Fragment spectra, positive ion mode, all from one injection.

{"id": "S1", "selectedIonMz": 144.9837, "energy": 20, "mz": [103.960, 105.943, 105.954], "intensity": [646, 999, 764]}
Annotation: Best ion formula, uncertain: C5H2N2NaS+. This scan alone may not settle the call. Much of the strong signal is not assigned to this ion. Observed at 792 s.

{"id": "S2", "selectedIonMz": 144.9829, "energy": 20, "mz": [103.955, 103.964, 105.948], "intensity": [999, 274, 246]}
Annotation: Best ion formula, uncertain: C5H2N2NaS+. This scan alone may not settle the call. Much of the strong signal is not assigned to this ion. Observed at 788 s.

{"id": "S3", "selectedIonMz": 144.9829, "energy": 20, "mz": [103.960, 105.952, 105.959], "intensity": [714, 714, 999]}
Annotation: Likely inorganic or metal-containing ion. Observed at 795 s.

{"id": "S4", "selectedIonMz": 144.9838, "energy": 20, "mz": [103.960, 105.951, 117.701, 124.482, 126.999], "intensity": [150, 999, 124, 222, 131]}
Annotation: Best ion formula, uncertain: C5H2N2NaS+. This scan alone may not settle the call. Much of the strong signal is not assigned to this ion. Observed at 795 s.

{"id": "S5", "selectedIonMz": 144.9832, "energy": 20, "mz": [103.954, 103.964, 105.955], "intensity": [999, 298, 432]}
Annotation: Best ion formula, uncertain: C5H2N2NaS+. This scan alone may not settle the call. Much of the strong signal is not assigned to this ion. Observed at 789 s.

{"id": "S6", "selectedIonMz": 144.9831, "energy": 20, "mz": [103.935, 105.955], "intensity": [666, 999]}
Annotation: Best ion formula, uncertain: C5H2N2NaS+. This scan alone may not settle the call. Much of the strong signal is not assigned to this ion. Observed at 791 s.

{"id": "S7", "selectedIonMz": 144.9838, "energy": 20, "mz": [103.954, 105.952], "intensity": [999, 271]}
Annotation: Best ion formula, uncertain: C5H2N2NaS+. This scan alone may not settle the call. Much of the strong signal is not assigned to this ion. Observed at 795 s.

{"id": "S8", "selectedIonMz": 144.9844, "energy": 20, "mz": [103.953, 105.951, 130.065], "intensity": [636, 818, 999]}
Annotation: Likely inorganic or metal-containing ion. Observed at 794 s.

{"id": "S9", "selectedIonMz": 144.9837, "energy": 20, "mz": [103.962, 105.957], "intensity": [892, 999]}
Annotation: Best ion formula, uncertain: C5H2N2NaS+. This scan alone may not settle the call. Much of the strong signal is not assigned to this ion. Observed at 792 s.

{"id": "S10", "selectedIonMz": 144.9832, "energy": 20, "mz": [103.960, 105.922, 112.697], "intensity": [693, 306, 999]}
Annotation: Best ion formula, uncertain: C5H2N2NaS+. This scan alone may not settle the call. Much of the strong signal is not assigned to this ion. Observed at 789 s.

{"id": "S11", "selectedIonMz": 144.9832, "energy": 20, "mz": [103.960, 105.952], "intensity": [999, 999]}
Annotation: Best ion formula, uncertain: C5H2N2NaS+. This scan alone may not settle the call. Much of the strong signal is not assigned to this ion. Observed at 796 s.

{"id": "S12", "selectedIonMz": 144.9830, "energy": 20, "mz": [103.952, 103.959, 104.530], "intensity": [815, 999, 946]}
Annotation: Best ion formula, uncertain: C5H2N2NaS+. This scan alone may not settle the call. Much of the strong signal is not assigned to this ion. Observed at 797 s.

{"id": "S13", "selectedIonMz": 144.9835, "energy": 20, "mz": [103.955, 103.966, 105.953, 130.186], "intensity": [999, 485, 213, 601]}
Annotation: Best ion formula, uncertain: C5H2N2NaS+. This scan alone may not settle the call. Much of the strong signal is not assigned to this ion. Observed at 789 s.

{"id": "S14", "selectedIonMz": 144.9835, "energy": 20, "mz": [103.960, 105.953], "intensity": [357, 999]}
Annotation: Best ion formula, uncertain: C5H2N2NaS+. This scan alone may not settle the call. Much of the strong signal is not assigned to this ion. Observed at 793 s.

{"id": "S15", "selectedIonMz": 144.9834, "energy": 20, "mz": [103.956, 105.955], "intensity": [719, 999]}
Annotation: Best ion formula, uncertain: C5H2N2NaS+. This scan alone may not settle the call. Much of the strong signal is not assigned to this ion. Observed at 797 s.

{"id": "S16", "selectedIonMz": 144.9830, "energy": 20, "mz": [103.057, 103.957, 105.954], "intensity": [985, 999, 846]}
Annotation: Best ion formula, uncertain: C5H2N2NaS+. Much of the strong signal is not assigned to this ion. Observed at 798 s.

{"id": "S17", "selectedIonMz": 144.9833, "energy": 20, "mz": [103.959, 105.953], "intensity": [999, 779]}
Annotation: Best ion formula, uncertain: C5H2N2NaS+. This scan alone may not settle the call. Much of the strong signal is not assigned to this ion. Observed at 790 s.

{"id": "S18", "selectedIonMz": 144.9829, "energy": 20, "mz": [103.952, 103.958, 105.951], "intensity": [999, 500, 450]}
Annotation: Best ion formula, uncertain: C5H2N2NaS+. This scan alone may not settle the call. Much of the strong signal is not assigned to this ion. Observed at 788 s.

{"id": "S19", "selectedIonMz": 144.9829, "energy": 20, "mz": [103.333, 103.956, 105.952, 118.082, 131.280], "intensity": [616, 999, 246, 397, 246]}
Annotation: Best ion formula, uncertain: C5H2N2NaS+. This scan alone may not settle the call. Much of the strong signal is not assigned to this ion. Observed at 795 s.

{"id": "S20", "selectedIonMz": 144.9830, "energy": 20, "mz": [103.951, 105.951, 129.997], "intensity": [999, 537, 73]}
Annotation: Best ion formula, uncertain: C5H2N2NaS+. Much of the strong signal is not assigned to this ion. Observed at 799 s.

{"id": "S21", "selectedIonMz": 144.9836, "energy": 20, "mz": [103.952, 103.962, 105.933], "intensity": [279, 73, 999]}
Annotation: Best ion formula, uncertain: C5H2N2NaS+. This scan alone may not settle the call. Much of the strong signal is not assigned to this ion. Observed at 793 s.

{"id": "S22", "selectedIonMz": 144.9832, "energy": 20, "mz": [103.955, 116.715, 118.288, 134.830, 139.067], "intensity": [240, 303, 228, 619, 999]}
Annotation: Best ion formula, uncertain: C5H2N2NaS+. Much of the strong signal is not assigned to this ion. Observed at 796 s.

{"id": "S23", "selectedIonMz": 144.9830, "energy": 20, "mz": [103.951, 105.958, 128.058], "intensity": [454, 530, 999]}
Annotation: Best ion formula, uncertain: C5H2N2NaS+. This scan alone may not settle the call. Much of the strong signal is not assigned to this ion. Observed at 799 s.

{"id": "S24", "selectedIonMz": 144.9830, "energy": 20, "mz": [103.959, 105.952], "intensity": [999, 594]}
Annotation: Best ion formula, uncertain: C5H2N2NaS+. This scan alone may not settle the call. Much of the strong signal is not assigned to this ion. Observed at 798 s.

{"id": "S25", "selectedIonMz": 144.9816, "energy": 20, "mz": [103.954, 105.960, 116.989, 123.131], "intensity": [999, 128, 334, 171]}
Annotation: Likely inorganic or metal-containing ion. This scan alone may not settle the call. Observed at 791 s.

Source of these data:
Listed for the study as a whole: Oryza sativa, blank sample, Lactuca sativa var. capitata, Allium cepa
Instrument: Waters Xevo G2 Q-Tof
Sample metadata: tissue: Endosperm; organism: Triticum aestivum; cultivar: Norin 61
Title: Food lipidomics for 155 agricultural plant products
